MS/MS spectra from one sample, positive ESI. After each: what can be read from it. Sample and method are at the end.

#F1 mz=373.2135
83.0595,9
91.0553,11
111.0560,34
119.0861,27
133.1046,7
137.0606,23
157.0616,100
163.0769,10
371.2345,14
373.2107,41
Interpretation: Tentative composition C21H29N2O4+. It comes off at 174 s.
Fragment ions: m/z 373.2107 C21H29N2O4+ precursor; m/z 163.0769 C10H11O2+; m/z 157.0616 C6H9N2O3+; m/z 137.0606 C8H9O2+; m/z 119.0861 C9H11+; m/z 111.0560 C5H7N2O+; m/z 91.0553 C7H7+; m/z 83.0595 C4H7N2+

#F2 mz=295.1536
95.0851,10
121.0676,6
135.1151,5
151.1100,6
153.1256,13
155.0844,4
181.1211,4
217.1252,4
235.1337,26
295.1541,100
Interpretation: Tentative composition C14H24NaO5+. A better scan would help confirm this. It comes off at 179 s.
Fragment ions: m/z 295.1541 C14H24NaO5+ precursor; m/z 235.1337 C14H19O3+ (H5NaO2 lost); m/z 181.1211 C9H18NaO2+ (C5H6O3 lost); m/z 153.1256 C8H18NaO+ (C6H6O4 lost); m/z 151.1100 C8H16NaO+ (C6H8O4 lost); m/z 95.0851 C7H11+

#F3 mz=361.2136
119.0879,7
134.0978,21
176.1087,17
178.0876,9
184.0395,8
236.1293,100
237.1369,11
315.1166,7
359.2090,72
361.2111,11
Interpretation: Tentative composition C20H29N2O4+. It comes off at 172 s.
Fragment ions: m/z 236.1293 C13H18NO3+ (C7H11NO lost); m/z 184.0395 C11H6NO2+ (C9H23NO2 lost); m/z 178.0876 C10H12NO2+ (C10H17NO2 lost); m/z 176.1087 C11H14NO+ (C9H15NO3 lost); m/z 134.0978 C9H12N+

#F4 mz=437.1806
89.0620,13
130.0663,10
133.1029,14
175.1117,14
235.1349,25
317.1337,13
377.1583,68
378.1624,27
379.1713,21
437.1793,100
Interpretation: Tentative composition C20H30NaO9+. A better scan would help confirm this. It comes off at 177 s.
Fragment ions: m/z 437.1793 C20H30NaO9+ precursor; m/z 379.1713 C18H28NaO7+ (C2H2O2 lost); m/z 377.1583 C18H26NaO7+ (C2H4O2 lost); m/z 235.1349 C14H19O3+; m/z 175.1117 C12H15O+; m/z 133.1029 C10H13+

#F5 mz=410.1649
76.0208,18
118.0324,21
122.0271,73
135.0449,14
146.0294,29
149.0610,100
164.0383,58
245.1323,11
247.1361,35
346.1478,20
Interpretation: Likely formula C20H27NO6S ([M+H]+, ion C20H28NO6S+). It comes off at 172 s.
Fragment ions: m/z 346.1478 C19H24NO3S+ (CH2O2 + H2O lost); m/z 247.1361 C12H23O3S+ (C8H5NO3 lost); m/z 245.1323 C19H17+ (CH11NO6S lost); m/z 164.0383 C5H10NO3S+; m/z 149.0610 C9H9O2+; m/z 135.0449 C8H7O2+; m/z 122.0271 C3H8NO2S+; m/z 118.0324 C4H8NOS+; m/z 76.0208 C2H6NS+

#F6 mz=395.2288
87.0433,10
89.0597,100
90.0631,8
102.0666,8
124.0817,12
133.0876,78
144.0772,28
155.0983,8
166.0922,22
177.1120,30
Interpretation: Tentative composition C18H35O9+. A better scan would help confirm this. It comes off at 152 s.
Fragment ions: m/z 177.1120 C8H17O4+; m/z 133.0876 C6H13O3+; m/z 89.0597 C4H9O2+; m/z 87.0433 C4H7O2+

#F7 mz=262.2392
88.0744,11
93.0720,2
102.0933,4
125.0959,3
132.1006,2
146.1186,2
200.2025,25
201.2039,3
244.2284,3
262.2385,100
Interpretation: Likely formula C14H31NO3 ([M+H]+, ion C14H32NO3+). A better scan would help confirm this. It comes off at 161 s.
Fragment ions: m/z 262.2385 C14H32NO3+ precursor; m/z 244.2284 C14H30NO2+ (H2O lost); m/z 200.2025 C12H26NO+ (C2H6O2 lost); m/z 146.1186 C7H16NO2+ (C7H16O lost); m/z 125.0959 C8H13O+ (C6H19NO2 lost)

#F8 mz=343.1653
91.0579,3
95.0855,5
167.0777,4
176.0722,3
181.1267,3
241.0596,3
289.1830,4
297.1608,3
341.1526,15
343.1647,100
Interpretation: The ion is C17H24N2NaO4+. Another ion of the same compound would help confirm this. It comes off at 161 s.

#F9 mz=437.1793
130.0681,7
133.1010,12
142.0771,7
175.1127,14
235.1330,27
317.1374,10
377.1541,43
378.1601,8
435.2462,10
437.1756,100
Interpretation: Tentative composition C20H30NaO9+. It comes off at 176 s.
Fragment ions: m/z 437.1756 C20H30NaO9+ precursor; m/z 175.1127 C12H15O+; m/z 133.1010 C10H13+

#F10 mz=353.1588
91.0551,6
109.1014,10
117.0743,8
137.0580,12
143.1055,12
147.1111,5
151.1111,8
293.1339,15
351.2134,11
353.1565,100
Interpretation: Tentative composition C16H26NaO7+. It comes off at 174 s.

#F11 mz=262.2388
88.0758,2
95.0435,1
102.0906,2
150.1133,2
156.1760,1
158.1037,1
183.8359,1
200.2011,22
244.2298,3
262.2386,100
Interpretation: Tentatively 2-[2-(2-hydroxyethoxy)ethyl-octylamino]ethanol, CCCCCCCCN(CCO)CCOCCO (C14H31NO3, [M+H]+). Likely class: Organonitrogen compounds. It comes off at 162 s.
Candidates for C14H31NO3 [M+H]+, with the chance of each: 2-[2-(2-hydroxyethoxy)ethyl-octylamino]ethanol, CCCCCCCCN(CCO)CCOCCO, p=0.55; something else, p=0.45
Fragment ions: m/z 262.2386 C14H32NO3+ precursor; m/z 244.2298 C14H30NO2+ (H2O lost); m/z 200.2011 C12H26NO+ (C2H6O2 lost); m/z 156.1760 C10H22N+ (C4H10O3 lost); m/z 150.1133 C6H16NO3+ (C8H16 lost); m/z 102.0906 C5H12NO+ (C9H20O2 lost); m/z 88.0758 C4H10NO+ (C10H22O2 lost)

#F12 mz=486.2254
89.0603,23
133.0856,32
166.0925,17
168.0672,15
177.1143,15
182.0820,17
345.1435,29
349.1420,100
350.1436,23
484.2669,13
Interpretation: Small ions: 89.0603 C4H9O2+. No confident formula. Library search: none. It comes off at 160 s.

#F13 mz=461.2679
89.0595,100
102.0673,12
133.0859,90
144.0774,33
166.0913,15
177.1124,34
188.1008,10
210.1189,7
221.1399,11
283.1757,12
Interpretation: Small ions: 89.0595 C4H9O2+. No confident formula. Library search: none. It comes off at 155 s.

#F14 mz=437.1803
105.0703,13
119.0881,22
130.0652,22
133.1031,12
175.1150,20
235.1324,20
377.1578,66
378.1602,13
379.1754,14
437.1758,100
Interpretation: Likely formula C20H30O9 ([M+Na]+, ion C20H30NaO9+). Likely class: Carboxylic acids and derivatives. A better scan would help confirm this. It comes off at 178 s.
Candidates for C20H30O9 [M+Na]+, with the chance of each: C=C(CCOC(C)=O)CC1CC(OC(C)=O)C(OC(C)=O)C(CCOC(C)=O)O1, p=0.10; CC(=O)OC(C)CC(CC(CC1CC2CC(CC(=O)O2)O1)OC(C)=O)OC(C)=O (in silico), p=0.08; CC(=O)OC(C)CC(CC(CC1CC(OC(C)=O)C=CO1)OC(C)=O)OC(C)=O (in silico), p=0.05; C=CC(CC(COC(C)=O)OC(C)=O)OC(C=C)CC(COC(C)=O)OC(C)=O, p=0.03; something else, p=0.74
Fragment ions: m/z 437.1758 C20H30NaO9+ precursor; m/z 377.1578 C18H26NaO7+ (C2H4O2 lost); m/z 105.0703 C8H9+

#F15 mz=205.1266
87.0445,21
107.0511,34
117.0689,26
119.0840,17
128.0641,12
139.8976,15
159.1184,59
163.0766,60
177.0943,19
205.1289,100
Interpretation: Neutral losses: C2H4 to 177.0943. Small ions: 87.0445 C4H7O2+. No confident formula. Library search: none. It comes off at 164 s.

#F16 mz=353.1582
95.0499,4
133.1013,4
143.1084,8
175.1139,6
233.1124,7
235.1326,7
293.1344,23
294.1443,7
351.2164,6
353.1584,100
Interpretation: Tentative composition C16H26NaO7+. It comes off at 175 s.
Fragment ions: m/z 353.1584 C16H26NaO7+ precursor; m/z 293.1344 C14H22NaO5+ (C2H4O2 lost); m/z 143.1084 C8H15O2+; m/z 133.1013 C10H13+; m/z 95.0499 C6H7O+

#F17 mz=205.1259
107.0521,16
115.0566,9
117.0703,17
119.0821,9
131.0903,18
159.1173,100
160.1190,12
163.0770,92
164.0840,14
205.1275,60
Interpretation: No confident formula. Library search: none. It comes off at 163 s.

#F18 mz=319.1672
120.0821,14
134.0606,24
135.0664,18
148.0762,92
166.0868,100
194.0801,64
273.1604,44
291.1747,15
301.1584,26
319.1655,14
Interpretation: Likely formula C17H22N2O4 ([M+H]+, ion C17H23N2O4+). It comes off at 156 s.
Fragment ions: m/z 319.1655 C17H23N2O4+ precursor; m/z 273.1604 C16H21N2O2+ (CH2O2 lost); m/z 194.0801 C10H12NO3+ (C7H11NO lost); m/z 166.0868 C9H12NO2+ (C8H11NO2 lost); m/z 148.0762 C9H10NO+ (C8H13NO3 lost); m/z 135.0664 C5H11O4+ (C12H12N2 lost); m/z 134.0606 C8H8NO+ (C9H15NO3 lost); m/z 120.0821 C8H10N+ (C9H13NO4 lost)

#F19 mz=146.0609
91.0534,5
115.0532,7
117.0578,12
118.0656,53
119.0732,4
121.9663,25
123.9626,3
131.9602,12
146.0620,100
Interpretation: Neutral losses: CO to 118.0656. Small ions: 118.0656 C8H8N+. No confident formula. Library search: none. It comes off at 154 s.

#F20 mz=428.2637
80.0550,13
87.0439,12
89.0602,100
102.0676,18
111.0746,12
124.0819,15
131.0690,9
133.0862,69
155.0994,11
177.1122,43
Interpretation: Tentative composition C22H38NO7+. A better scan would help confirm this. It comes off at 155 s.
Fragment ions: m/z 177.1122 C8H17O4+; m/z 133.0862 C6H13O3+; m/z 89.0602 C4H9O2+; m/z 87.0439 C4H7O2+

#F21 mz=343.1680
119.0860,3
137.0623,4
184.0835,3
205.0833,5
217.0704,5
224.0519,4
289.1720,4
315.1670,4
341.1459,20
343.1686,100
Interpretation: Small ions: 119.0860 C9H11+. No confident formula. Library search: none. It comes off at 160 s.

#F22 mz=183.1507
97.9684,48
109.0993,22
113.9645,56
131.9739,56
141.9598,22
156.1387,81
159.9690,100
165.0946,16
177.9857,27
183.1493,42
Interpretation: Reads as inorganic or metal-containing ion. It comes off at 154 s.

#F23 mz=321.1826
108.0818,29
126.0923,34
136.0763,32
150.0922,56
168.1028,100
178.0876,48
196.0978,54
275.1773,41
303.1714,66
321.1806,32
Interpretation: Likely formula C17H24N2O4 ([M+H]+, ion C17H25N2O4+). It comes off at 160 s.
Fragment ions: m/z 321.1806 C17H25N2O4+ precursor; m/z 303.1714 C17H23N2O3+ (H2O lost); m/z 275.1773 C16H23N2O2+ (CH2O2 lost); m/z 196.0978 C10H14NO3+ (C7H11NO lost); m/z 178.0876 C10H12NO2+ (C7H13NO2 lost); m/z 168.1028 C9H14NO2+ (C8H11NO2 lost); m/z 150.0922 C9H12NO+ (C8H13NO3 lost); m/z 136.0763 C8H10NO+ (C9H15NO3 lost); m/z 126.0923 C7H12NO+ (C10H13NO3 lost); m/z 108.0818 C7H10N+

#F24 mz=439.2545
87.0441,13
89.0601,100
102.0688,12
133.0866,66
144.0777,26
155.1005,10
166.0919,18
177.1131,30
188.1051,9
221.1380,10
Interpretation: Small ions: 89.0601 C4H9O2+, 87.0441 C4H7O2+. No confident formula. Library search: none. It comes off at 154 s.

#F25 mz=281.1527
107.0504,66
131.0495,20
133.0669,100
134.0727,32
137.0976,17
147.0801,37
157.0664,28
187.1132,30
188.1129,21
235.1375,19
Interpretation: Tentative composition C19H21O2+. It comes off at 174 s.

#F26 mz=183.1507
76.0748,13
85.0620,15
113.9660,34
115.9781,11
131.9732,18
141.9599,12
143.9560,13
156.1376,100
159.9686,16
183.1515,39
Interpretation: Likely formula C10H18N2O ([M+H]+, ion C10H19N2O+). It comes off at 178 s.

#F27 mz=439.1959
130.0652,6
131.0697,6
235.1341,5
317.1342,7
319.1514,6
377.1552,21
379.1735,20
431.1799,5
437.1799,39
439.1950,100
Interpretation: Tentative composition C20H32NaO9+. A better scan would help confirm this. It comes off at 179 s.
Fragment ions: m/z 439.1950 C20H32NaO9+ precursor; m/z 379.1735 C18H28NaO7+ (C2H4O2 lost); m/z 377.1552 C18H26NaO7+ (C2H6O2 lost); m/z 319.1514 C16H24NaO5+ (C4H8O4 lost); m/z 317.1342 C16H22NaO5+ (C4H10O4 lost); m/z 235.1341 C14H19O3+; m/z 131.0697 C6H11O3+

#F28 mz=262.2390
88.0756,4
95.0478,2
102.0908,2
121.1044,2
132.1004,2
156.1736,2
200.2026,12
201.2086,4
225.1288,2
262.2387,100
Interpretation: Tentative composition C14H32NO3+. It comes off at 163 s.
Fragment ions: m/z 262.2387 C14H32NO3+ precursor; m/z 200.2026 C12H26NO+ (C2H6O2 lost); m/z 102.0908 C5H12NO+ (C9H20O2 lost); m/z 88.0756 C4H10NO+ (C10H22O2 lost)

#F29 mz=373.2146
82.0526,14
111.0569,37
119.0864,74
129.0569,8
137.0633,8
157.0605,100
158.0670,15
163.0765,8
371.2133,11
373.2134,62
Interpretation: Tentative composition C21H29N2O4+. A better scan would help confirm this. It comes off at 173 s.
Fragment ions: m/z 373.2134 C21H29N2O4+ precursor; m/z 163.0765 C10H11O2+; m/z 157.0605 C6H9N2O3+; m/z 119.0864 C9H11+; m/z 111.0569 C5H7N2O+

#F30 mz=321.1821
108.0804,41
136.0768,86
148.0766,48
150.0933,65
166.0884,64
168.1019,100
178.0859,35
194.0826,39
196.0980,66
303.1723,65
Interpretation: Likely formula C17H24N2O4 ([M+H]+, ion C17H25N2O4+). A better scan would help confirm this. It comes off at 159 s.
Fragment ions: m/z 303.1723 C17H23N2O3+ (H2O lost); m/z 196.0980 C10H14NO3+ (C7H11NO lost); m/z 194.0826 C10H12NO3+ (C7H13NO lost); m/z 178.0859 C10H12NO2+ (C7H13NO2 lost); m/z 168.1019 C9H14NO2+ (C8H11NO2 lost); m/z 148.0766 C9H10NO+ (C8H15NO3 lost); m/z 136.0768 C8H10NO+ (C9H15NO3 lost); m/z 108.0804 C7H10N+

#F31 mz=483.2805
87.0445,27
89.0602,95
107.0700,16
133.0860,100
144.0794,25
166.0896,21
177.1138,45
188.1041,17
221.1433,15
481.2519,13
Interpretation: Small ions: 107.0700 C4H11O3+, 89.0602 C4H9O2+, 87.0445 C4H7O2+. No confident formula. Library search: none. It comes off at 156 s.

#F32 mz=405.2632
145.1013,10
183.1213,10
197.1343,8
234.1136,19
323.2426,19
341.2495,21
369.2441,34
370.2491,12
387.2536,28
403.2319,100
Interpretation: The ion is C24H37O5+. Some main peaks are unassigned, so the spectrum may be mixed. It comes off at 175 s.

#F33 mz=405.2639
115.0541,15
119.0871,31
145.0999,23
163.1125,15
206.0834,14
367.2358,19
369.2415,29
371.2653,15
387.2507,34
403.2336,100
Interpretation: Tentative composition C24H37O5+. Some main peaks are unassigned, so the spectrum may be mixed. It comes off at 177 s.

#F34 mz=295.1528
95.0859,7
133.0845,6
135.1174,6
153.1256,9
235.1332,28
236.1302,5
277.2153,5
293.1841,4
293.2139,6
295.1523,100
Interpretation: Tentative composition C14H24NaO5+. A better scan would help confirm this. It comes off at 179 s.

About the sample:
Organism or sample type: Homo sapiens
Mass spectrometer: maXis
Run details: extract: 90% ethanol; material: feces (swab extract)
Data set: AMG 500 09202016
MassIVE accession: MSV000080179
